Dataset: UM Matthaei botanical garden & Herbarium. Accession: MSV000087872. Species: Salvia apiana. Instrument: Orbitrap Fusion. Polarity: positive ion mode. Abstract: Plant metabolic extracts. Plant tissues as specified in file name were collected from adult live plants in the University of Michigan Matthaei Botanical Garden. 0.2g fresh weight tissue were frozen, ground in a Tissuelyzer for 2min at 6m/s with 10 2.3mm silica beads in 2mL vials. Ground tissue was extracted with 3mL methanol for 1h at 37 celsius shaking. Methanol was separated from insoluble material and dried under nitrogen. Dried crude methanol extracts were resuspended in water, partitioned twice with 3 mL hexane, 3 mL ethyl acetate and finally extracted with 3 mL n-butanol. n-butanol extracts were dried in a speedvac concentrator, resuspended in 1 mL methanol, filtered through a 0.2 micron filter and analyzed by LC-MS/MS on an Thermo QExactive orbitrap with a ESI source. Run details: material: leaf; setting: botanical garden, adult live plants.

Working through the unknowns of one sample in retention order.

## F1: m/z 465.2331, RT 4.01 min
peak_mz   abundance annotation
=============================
81.070    205       C6H9+
93.070    45        C7H9+
101.060   47        C5H9O2+
121.101   150       C9H13+
149.096   1000      C10H13O+
153.127   127       C10H17O+
167.107   401       C10H15O2+
293.138   166
311.149   406
329.159   189       C16H25O7+ (loss of C5H12O4)
Interpretation: Ion C21H37O11+, likely [M+H]+ of C21H36O11; structure open. Class: Saccharolipids.

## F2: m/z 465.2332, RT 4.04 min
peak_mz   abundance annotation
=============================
81.070    222       C6H9+
93.070    46        C7H9+
101.060   53        C5H9O2+
121.101   102       C9H13+
149.096   1000      C10H13O+
153.127   52        C10H17O+
167.107   417       C10H15O2+
293.138   143
311.149   429
329.159   162       C16H25O7+ (loss of C5H12O4)
Interpretation: Ion C21H37O11+, likely [M+H]+ of C21H36O11; structure open. Class: Saccharolipids.

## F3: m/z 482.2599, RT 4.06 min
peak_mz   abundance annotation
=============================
81.071    235       C6H9+
109.032   589
115.039   117       C5H7O3+
133.049   181       C5H9O4+
135.117   105       C10H15+
149.096   1000      C10H13O+
167.107   374       C10H15O2+
293.139   111
311.149   608
329.159   246
Interpretation: Ion C21H40NO11+, likely [M+NH4]+ of C21H36O11; structure open. A better scan would help confirm this.

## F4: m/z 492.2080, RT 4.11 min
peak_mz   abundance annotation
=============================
61.029    40
85.029    963       C4H5O2+
91.039    76        C3H7O3+
97.029    213       C5H5O2+
109.028   63        C6H5O2+
123.044   133       C7H7O2+
127.039   400       C6H7O3+
145.050   868       C6H9O4+
151.075   1000      C9H11O2+
163.060   218       C6H11O5+
Interpretation: [M+NH4]+ of C21H30O12; probably C=CCc1ccc(OC2OC(COC3OC(CO)C(O)C(O)C3O)C(O)C(O)C2O)c(O)c1 or a near isomer. Class: Organooxygen compounds.

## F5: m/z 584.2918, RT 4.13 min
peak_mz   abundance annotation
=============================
81.071    148       C6H9+
97.029    53        C5H5O2+
121.102   81        C9H13+
149.096   1000      C10H13O+
167.107   601       C10H15O2+
185.807   50
249.957   47
293.138   234       C16H21O5+
311.149   849       C16H23O6+
329.159   530       C16H25O7+
Interpretation: Best ion formula, uncertain: C25H46NO14+. This ion alone may not settle the call.

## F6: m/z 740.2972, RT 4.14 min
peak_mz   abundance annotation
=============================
83.050    237       C5H7O+
111.044   479       C6H7O2+
129.055   59        C6H9O3+
151.075   53        C9H11O2+
153.055   841       C8H9O3+
171.065   95        C8H11O4+
213.076   58        C10H13O5+
231.086   1000      C10H15O6+
Interpretation: Ion C31H50NO19+, likely [M+NH4]+ of C31H46O19; structure open. A better scan would help confirm this.

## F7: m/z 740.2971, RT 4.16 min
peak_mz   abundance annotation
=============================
83.050    266       C5H7O+
85.029    91        C4H5O2+
111.044   504       C6H7O2+
129.055   143       C6H9O3+
151.076   66        C9H11O2+
153.055   816       C8H9O3+
171.065   443       C8H11O4+
189.076   58        C8H13O5+
213.076   67        C10H13O5+
231.086   1000      C10H15O6+
Interpretation: Ion C31H50NO19+, likely [M+NH4]+ of C31H46O19; structure open. A better scan would help confirm this.

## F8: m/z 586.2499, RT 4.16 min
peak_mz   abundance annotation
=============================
149.060   149       C9H9O2+
167.071   85        C9H11O3+
177.055   189       C10H9O3+
181.086   218       C10H13O3+
191.070   104       C11H11O3+
209.081   1000      C11H13O4+
217.085   79        C13H13O3+
235.097   139       C13H15O4+
353.138   77
359.150   82        C20H23O6+
Interpretation: [M+NH4]+ of C27H36O13; a weak lead is Citrusin B, COc1cc(C(O)C(CO)Oc2c(OC)cc(C=CCO)cc2OC)ccc1OC1OC(CO)C(O)C(O)C1O or something close to it.
Possible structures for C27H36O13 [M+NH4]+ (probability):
  30% Citrusin B, COc1cc(C(O)C(CO)Oc2c(OC)cc(C=CCO)cc2OC)ccc1OC1OC(CO)C(O)C(O)C1O
  11% Guaiacylglycerol beta-sinapyl ether 7-O-glucoside, COc1cc(C(OC2OC(CO)C(O)C(O)C2O)C(CO)Oc2c(OC)cc(C=CCO)cc2OC)ccc1O
  3% COc1cc(C(O)C(CO)Oc2c(OC)cc(C=CCOC3OC(CO)C(O)C(O)C3O)cc2OC)ccc1O
  56% something else

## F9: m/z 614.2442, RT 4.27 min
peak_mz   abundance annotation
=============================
161.060   374       C10H9O2+
167.070   688       C9H11O3+
181.049   300       C9H9O4+
193.086   425       C11H13O3+
233.081   502       C13H13O4+
235.096   324       C13H15O4+
251.091   313       C13H15O5+
263.091   287       C14H15O5+
417.154   1000      C22H25O8+ (loss of C6H15NO6)
435.165   180       C22H27O9+ (loss of C6H13NO5)
Interpretation: [M+NH4]+ of C28H36O14; a weak lead is COc1cc(C(=O)C2COC(c3cc(OC)c(OC4OC(CO)C(O)C(O)C4O)c(OC)c3)C2CO)cc(OC)c1O or something close to it.

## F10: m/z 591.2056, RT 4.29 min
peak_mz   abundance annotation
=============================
149.096   29        C10H13O+
175.037   27        C8H8NaO3+
201.036   42        C6H10NaO6+
203.053   118       C6H12NaO6+
215.069   30        C11H12NaO3+
232.071   132       C11H13NaO4+•
351.105   77        C15H20NaO8+
365.121   74        C16H22NaO8+
429.154   79
591.205   1000      C27H36NaO13+ precursor
Interpretation: Ion formula C27H36NaO13+; adduct and structure open. A better scan would help confirm this.

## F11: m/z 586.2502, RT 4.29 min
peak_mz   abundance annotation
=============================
93.034    49        C6H5O+
125.060   36
149.060   121       C9H9O2+
153.091   71        C9H13O2+
161.060   134       C10H9O2+
177.054   172       C10H9O3+
181.086   211       C10H13O3+
191.070   126       C11H11O3+
193.086   117       C11H13O3+
209.081   1000      C11H13O4+
Interpretation: [M+NH4]+ of C27H36O13; a weak lead is Citrusin B, COc1cc(C(O)C(CO)Oc2c(OC)cc(C=CCO)cc2OC)ccc1OC1OC(CO)C(O)C(O)C1O or something close to it.
Possible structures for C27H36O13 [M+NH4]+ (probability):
  30% Citrusin B, COc1cc(C(O)C(CO)Oc2c(OC)cc(C=CCO)cc2OC)ccc1OC1OC(CO)C(O)C(O)C1O
  11% Guaiacylglycerol beta-sinapyl ether 7-O-glucoside, COc1cc(C(OC2OC(CO)C(O)C(O)C2O)C(CO)Oc2c(OC)cc(C=CCO)cc2OC)ccc1O
  3% COc1cc(C(O)C(CO)Oc2c(OC)cc(C=CCOC3OC(CO)C(O)C(O)C3O)cc2OC)ccc1O
  56% something else

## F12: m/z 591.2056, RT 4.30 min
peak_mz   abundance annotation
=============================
149.096   145       C10H13O+
150.100   58
167.107   49        C10H15O2+
203.052   159       C6H12NaO6+
232.070   121       C11H13NaO4+•
233.079   59        C11H14NaO4+
293.137   45
312.152   40        C23H20O+•
429.152   55        C21H26NaO8+ (loss of C6H10O5)
591.204   1000      C27H36NaO13+ precursor
Interpretation: Best ion formula, uncertain: C27H36NaO13+.

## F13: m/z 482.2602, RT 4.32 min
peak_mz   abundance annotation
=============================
93.071    346       C7H9+
101.060   139       C5H9O2+
107.086   239       C8H11+
119.086   95        C9H11+
121.101   1000      C9H13+
127.039   142       C6H7O3+
149.096   554       C10H13O+
167.107   576       C10H15O2+
293.138   172
311.149   730
Interpretation: Ion C21H40NO11+, likely [M+NH4]+ of C21H36O11; structure open. A better scan would help confirm this.

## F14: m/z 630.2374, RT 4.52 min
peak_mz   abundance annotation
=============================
97.029    1000      C5H5O2+
181.050   463       C9H9O4+
211.060   922       C10H11O5+
221.081   83        C12H13O4+
233.080   52        C13H13O4+
249.076   114       C13H13O5+
277.071   549       C14H13O6+
277.100   36
295.081   201       C14H15O7+
313.091   109       C14H17O8+
Interpretation: [M+NH4]+ of C28H36O15; a weak lead is Eryciboside h, COc1cc(C(=O)OCC2(O)COC(OCC3OC(OCCc4ccc(O)cc4)C(O)C(O)C3O)C2O)cc(OC)c1O or something close to it. Class: Tannins.
Possible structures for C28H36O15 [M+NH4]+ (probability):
  24% COc1cc(C(=O)OCC2(O)COC(OC3C(OCCc4ccc(O)cc4)OC(CO)C(O)C3O)C2O)cc(OC)c1O
  19% Eryciboside h, COc1cc(C(=O)OCC2(O)COC(OCC3OC(OCCc4ccc(O)cc4)C(O)C(O)C3O)C2O)cc(OC)c1O
  57% something else

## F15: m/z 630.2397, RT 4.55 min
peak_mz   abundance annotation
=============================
97.029    944       C5H5O2+
181.050   498       C9H9O4+
211.060   1000      C10H11O5+
221.080   79        C12H13O4+
233.081   58        C13H13O4+
249.076   115       C13H13O5+
277.040   26
277.071   524       C14H13O6+
295.081   234       C14H15O7+
313.092   153       C14H17O8+
Interpretation: [M+NH4]+ of C28H36O15; a weak lead is Eryciboside h, COc1cc(C(=O)OCC2(O)COC(OCC3OC(OCCc4ccc(O)cc4)C(O)C(O)C3O)C2O)cc(OC)c1O or something close to it. Class: Tannins.
Possible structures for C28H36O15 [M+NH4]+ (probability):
  24% COc1cc(C(=O)OCC2(O)COC(OC3C(OCCc4ccc(O)cc4)OC(CO)C(O)C3O)C2O)cc(OC)c1O
  19% Eryciboside h, COc1cc(C(=O)OCC2(O)COC(OCC3OC(OCCc4ccc(O)cc4)C(O)C(O)C3O)C2O)cc(OC)c1O
  57% something else

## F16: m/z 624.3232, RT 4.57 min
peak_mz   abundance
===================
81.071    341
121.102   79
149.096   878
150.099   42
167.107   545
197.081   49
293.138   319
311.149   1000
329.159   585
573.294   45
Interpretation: Small ions: 149.096 C10H13O+, 121.102 C9H13+, 81.071 C6H9+. No formula scored well. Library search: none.

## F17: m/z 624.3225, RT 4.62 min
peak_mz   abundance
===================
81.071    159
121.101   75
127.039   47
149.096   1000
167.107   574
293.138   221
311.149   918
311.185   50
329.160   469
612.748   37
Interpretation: Formula candidates: C28H50NO14+ 0.68. If C28H50NO14+: peaks explained: 329.160 C16H25O7+, 311.185 C17H27O5+, 311.149 C16H23O6+, 293.138 C16H21O5+, 167.107 C10H15O2+, 149.096 C10H13O+, 127.039 C6H7O3+, 121.101 C9H13+, 81.071 C6H9+. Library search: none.

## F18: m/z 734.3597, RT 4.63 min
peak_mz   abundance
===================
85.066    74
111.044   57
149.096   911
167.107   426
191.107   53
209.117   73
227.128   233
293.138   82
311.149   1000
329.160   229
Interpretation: Formula candidates: C34H56NO16+ 0.70. The first would be C34H52O16 as [M+NH4]+. If C34H56NO16+: main product ions: 329.160 C16H25O7+, 311.149 C16H23O6+, 293.138 C16H21O5+, 227.128 C12H19O4+, 209.117 C12H17O3+, 191.107 C12H15O2+, 167.107 C10H15O2+, 149.096 C10H13O+, 111.044 C6H7O2+, 85.066 C5H9O+. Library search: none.

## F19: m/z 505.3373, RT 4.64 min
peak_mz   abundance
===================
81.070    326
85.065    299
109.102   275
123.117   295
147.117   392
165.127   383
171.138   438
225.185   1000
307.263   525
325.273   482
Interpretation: Losses from the precursor: C6H12O6 to 325.273. Formula candidates: C26H49O9+ 0.77. The first would be C26H48O9 as [M+H]+. If C26H49O9+: fragments: 325.273 C20H37O3+, 307.263 C20H35O2+, 225.185 C14H25O2+, 171.138 C10H19O2+, 165.127 C11H17O+, 147.117 C11H15+, 123.117 C9H15+, 109.102 C8H13+, 85.065 C5H9O+, 81.070 C6H9+. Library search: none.

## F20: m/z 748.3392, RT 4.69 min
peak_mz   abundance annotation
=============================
97.029    1000      C5H5O2+
115.039   530       C5H7O3+
149.096   270       C10H13O+
167.107   173       C10H15O2+
217.122   232       C14H17O2+
245.117   291       C15H17O3+
263.128   572       C15H19O4+
281.138   282       C15H21O5+
299.149   227       C15H23O6+
443.191   80        C21H31O10+
Interpretation: Ion C34H54NO17+, likely [M+NH4]+ of C34H50O17; structure open.

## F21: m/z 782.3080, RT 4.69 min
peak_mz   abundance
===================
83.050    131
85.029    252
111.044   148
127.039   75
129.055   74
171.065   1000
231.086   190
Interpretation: Small ions: 129.055 C6H9O3+, 127.039 C6H7O3+, 111.044 C6H7O2+, 85.029 C4H5O2+, 83.050 C5H7O+. No formula scored well. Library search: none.

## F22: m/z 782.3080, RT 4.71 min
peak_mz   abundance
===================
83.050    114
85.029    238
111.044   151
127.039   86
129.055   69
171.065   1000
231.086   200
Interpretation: Small ions: 129.055 C6H9O3+, 111.044 C6H7O2+, 85.029 C4H5O2+, 83.050 C5H7O+. No formula scored well. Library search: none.

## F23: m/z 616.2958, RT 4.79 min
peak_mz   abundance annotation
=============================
97.029    1000      C5H5O2+
115.039   391       C5H7O3+
149.096   134       C10H13O+
181.049   107       C9H9O4+
211.060   187       C10H11O5+
217.122   118       C14H17O2+
245.117   152       C15H17O3+
263.128   199       C15H19O4+
287.091   121       C16H15O5+
299.149   177       C15H23O6+
Interpretation: Best ion formula, uncertain: C29H46NO13+.

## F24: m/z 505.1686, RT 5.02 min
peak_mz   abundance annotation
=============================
333.131   29
351.142   35
469.147   1000
487.157   373       C23H28NaO10+ (loss of H2O)
505.168   732       C23H30NaO11+ precursor
Interpretation: Best ion formula, uncertain: C23H30NaO11+.

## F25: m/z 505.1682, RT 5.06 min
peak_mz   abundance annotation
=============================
95.086    32
175.148   29
255.018   35
289.251   31
307.262   35
333.129   43
469.147   1000
487.157   331       C23H28NaO10+ (loss of H2O)
497.378   28
505.167   556       C23H30NaO11+ precursor
Interpretation: Best ion formula, uncertain: C23H30NaO11+.

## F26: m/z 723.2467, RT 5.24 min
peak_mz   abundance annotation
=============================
82.060    57
186.121   63
273.111   186       C14H18NaO4+
472.118   125       C18H25NaO13+•
473.126   1000      C18H26NaO13+
723.247   242       C32H44NaO17+ precursor
Interpretation: Ion C32H44NaO17+, likely [M+Na]+ of C32H44O17; structure open. A better scan would help confirm this.

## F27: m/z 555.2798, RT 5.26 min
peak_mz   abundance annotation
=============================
81.071    198       C6H9+
85.065    59        C5H9O+
121.101   102       C9H13+
149.096   1000      C10H13O+
167.107   395       C10H15O2+
209.117   96        C12H17O3+
227.128   116       C12H19O4+
293.138   116       C16H21O5+
311.149   382       C16H23O6+
329.159   142       C16H25O7+
Interpretation: Ion C28H43O11+, likely [M+H]+ of C28H42O11; structure open.
Possible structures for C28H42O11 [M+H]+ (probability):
  30% CC(C)(O)C1CC=C(C(=O)OCC2OC(OCCC=CCC3C(=O)CCC3CC(=O)O)C(O)C(O)C2O)CC1
  70% something else

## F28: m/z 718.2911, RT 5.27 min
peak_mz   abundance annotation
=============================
57.071    49        C4H9+
85.029    28
129.054   35
137.060   135       C8H9O2+
151.075   114       C9H11O2+
153.054   159       C8H9O3+
179.070   59        C10H11O3+
209.046   26
209.117   990       C12H17O3+
251.128   1000      C14H19O4+
Interpretation: Ion C32H48NO17+, likely [M+NH4]+ of C32H44O17; structure open.

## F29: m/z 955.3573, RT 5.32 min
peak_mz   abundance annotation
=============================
351.141   269       C16H24NaO7+
369.152   175       C16H26NaO8+
489.173   1000      C23H30NaO10+
Interpretation: Best ion formula, uncertain: C46H60NaO20+.

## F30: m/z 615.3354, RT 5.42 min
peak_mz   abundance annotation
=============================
97.919    58
289.053   193       C9H14NaO9+
297.008   67
349.271   218       C20H38NaO3+
367.278   99
434.133   73
571.345   309       C28H52NaO10+ (loss of CO2)
593.609   84
597.326   219       C29H50NaO11+ (loss of H2O)
615.336   1000      C29H52NaO12+ precursor
Interpretation: Ion C29H52NaO12+, likely [M+Na]+ of C29H52O12; structure open.

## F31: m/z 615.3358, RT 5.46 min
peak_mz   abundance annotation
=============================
57.068    24
289.053   134       C9H14NaO9+
349.270   80        C20H38NaO3+
359.237   31
367.279   52
529.339   60        C28H49O9+ (loss of CH3NaO3)
553.337   175       C28H50NaO9+ (loss of CH2O3)
571.346   410       C28H52NaO10+ (loss of CO2)
597.325   292       C29H50NaO11+ (loss of H2O)
615.335   1000      C29H52NaO12+ precursor
Interpretation: Ion C29H52NaO12+, likely [M+Na]+ of C29H52O12; structure open.

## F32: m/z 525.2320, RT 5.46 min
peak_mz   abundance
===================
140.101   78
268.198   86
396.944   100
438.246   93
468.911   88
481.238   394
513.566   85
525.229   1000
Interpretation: Ion formula C24H38NaO11+; adduct and structure open. A better scan would help confirm this.

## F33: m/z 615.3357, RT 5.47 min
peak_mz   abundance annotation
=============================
289.054   104
349.271   95        C20H38NaO3+
367.280   49        C20H40NaO4+
529.338   69
535.324   34        C28H48NaO8+ (loss of CH4O4)
553.330   117
571.345   377       C28H52NaO10+ (loss of CO2)
579.314   71
597.324   290       C29H50NaO11+ (loss of H2O)
615.335   1000      C29H52NaO12+ precursor
Interpretation: Ion C29H52NaO12+, likely [M+Na]+ of C29H52O12; structure open.

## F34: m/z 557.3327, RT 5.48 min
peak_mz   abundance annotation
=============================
81.071    149       C6H9+
85.029    157       C4H5O2+
91.055    1000      C7H7+
92.058    312
95.086    123       C7H11+
97.029    130       C5H5O2+
109.101   118       C8H13+
115.039   143       C5H7O3+
133.050   219       C5H9O4+
291.268   124       C20H35O+
Interpretation: Ion formula C29H49O10+; adduct and structure open. A better scan would help confirm this.
